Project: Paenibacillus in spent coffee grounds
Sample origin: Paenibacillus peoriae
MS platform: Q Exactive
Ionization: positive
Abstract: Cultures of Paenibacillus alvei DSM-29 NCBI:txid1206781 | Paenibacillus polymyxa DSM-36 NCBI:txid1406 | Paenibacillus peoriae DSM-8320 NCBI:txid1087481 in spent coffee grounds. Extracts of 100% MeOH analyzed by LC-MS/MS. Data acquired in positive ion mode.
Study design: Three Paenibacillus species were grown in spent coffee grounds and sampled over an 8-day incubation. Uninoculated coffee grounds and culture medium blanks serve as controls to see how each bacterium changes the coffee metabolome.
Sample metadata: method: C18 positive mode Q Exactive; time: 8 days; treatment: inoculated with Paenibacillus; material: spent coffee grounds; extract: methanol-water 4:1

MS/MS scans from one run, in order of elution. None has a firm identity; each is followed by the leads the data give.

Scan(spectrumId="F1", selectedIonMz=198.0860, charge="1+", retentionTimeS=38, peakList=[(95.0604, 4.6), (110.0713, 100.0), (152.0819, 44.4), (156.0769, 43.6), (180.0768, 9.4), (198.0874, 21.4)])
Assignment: Precursor loses CH2O2 to 152.0819. Fragments with one fitting formula: 156.0769 C6H10N3O2+, 152.0819 C7H10N3O+, 110.0713 C5H8N3+. Often a marker: 110.0713 (histidine immonium); isomers are possible.

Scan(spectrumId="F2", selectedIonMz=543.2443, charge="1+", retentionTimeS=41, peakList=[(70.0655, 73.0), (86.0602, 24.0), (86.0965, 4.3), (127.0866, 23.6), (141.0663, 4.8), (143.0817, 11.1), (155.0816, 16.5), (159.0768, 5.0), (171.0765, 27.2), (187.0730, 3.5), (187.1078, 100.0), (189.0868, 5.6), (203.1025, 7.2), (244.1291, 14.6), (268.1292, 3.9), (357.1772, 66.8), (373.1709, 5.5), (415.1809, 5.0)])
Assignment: Fragments with one fitting formula: 171.0765 C7H11N2O3+, 159.0768 C6H11N2O3+, 155.0816 C7H11N2O2+, 143.0817 C6H11N2O2+, 127.0866 C6H11N2O+, 86.0602 C4H8NO+, 70.0655 C4H8N+. Often a marker: 70.0655 (proline immonium); isomers are possible. Ranked ion formulas (unconfirmed): C27H35N4O8+ (score 0.11, explains 95%).

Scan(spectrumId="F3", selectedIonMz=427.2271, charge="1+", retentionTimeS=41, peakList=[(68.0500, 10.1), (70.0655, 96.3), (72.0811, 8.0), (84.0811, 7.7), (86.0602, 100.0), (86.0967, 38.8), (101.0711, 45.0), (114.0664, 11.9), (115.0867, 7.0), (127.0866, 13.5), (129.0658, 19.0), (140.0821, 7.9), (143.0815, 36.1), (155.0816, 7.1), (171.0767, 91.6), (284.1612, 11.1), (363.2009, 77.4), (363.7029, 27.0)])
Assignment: Fragments with one fitting formula: 171.0767 C7H11N2O3+, 143.0815 C6H11N2O2+, 129.0658 C5H9N2O2+, 127.0866 C6H11N2O+, 101.0711 C4H9N2O+, 86.0967 C5H12N+, 86.0602 C4H8NO+, 70.0655 C4H8N+. Often a marker: 70.0655 (proline immonium); isomers are possible.

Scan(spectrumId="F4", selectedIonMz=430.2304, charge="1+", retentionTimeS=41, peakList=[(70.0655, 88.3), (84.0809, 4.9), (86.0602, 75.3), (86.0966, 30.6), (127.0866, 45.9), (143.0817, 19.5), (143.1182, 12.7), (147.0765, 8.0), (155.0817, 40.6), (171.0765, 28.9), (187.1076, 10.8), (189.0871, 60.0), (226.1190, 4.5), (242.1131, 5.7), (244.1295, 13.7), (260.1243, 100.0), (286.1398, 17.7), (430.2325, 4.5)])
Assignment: Fragment formulas: 260.1243 C10H18N3O5+, 189.0871 C7H13N2O4+, 86.0602 C4H8NO+, 70.0655 C4H8N+. Ion C18H32N5O7+, likely [M+H]+ of C18H31N5O7; structure open.

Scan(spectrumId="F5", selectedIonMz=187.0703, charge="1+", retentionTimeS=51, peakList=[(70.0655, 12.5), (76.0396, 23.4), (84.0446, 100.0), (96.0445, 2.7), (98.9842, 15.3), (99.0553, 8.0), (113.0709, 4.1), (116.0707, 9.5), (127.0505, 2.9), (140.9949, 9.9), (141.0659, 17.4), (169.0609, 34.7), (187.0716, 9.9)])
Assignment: Precursor loses H2O to 169.0609, CH2O2 to 141.0659. Fragments with one fitting formula: 169.0609 C7H9N2O3+, 141.0659 C6H9N2O2+, 116.0707 C5H10NO2+, 99.0553 C4H7N2O+, 84.0446 C4H6NO+, 76.0396 C2H6NO2+, 70.0655 C4H8N+. Often a marker: 84.0446 (glutamate or glutamine fragment); isomers are possible.

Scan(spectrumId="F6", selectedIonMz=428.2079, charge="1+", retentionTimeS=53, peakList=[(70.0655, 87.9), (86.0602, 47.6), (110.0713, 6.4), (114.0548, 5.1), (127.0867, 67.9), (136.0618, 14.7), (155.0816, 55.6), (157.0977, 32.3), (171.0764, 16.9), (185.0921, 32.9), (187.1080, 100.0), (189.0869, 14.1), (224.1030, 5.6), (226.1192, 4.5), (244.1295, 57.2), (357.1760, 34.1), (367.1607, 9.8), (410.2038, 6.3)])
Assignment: Fragments with one fitting formula: 171.0764 C7H11N2O3+, 157.0977 C7H13N2O2+, 155.0816 C7H11N2O2+, 136.0618 C5H6N5+, 127.0867 C6H11N2O+, 110.0713 C5H8N3+, 86.0602 C4H8NO+, 70.0655 C4H8N+. Often a marker: 70.0655 (proline immonium); isomers are possible.

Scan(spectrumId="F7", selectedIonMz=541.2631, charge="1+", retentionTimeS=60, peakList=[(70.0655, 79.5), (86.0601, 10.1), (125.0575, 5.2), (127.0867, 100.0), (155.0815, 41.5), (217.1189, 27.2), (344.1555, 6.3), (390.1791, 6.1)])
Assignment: Peaks explained: 155.0815 C7H11N2O2+, 127.0867 C6H11N2O+, 86.0601 C4H8NO+, 70.0655 C4H8N+. Ion formula probably C23H37N6O9+.

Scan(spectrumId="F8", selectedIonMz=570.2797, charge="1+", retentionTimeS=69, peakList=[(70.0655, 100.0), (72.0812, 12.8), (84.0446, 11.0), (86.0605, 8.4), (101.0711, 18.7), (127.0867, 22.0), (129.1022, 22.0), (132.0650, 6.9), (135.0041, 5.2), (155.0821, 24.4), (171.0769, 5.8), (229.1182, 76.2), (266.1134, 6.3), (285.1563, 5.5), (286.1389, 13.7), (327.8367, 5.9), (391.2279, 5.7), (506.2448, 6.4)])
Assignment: Fragments with one fitting formula: 155.0821 C7H11N2O2+, 129.1022 C6H13N2O+, 127.0867 C6H11N2O+, 101.0711 C4H9N2O+, 86.0605 C4H8NO+, 84.0446 C4H6NO+, 72.0812 C4H10N+, 70.0655 C4H8N+. Often a marker: 70.0655 (proline immonium); isomers are possible.
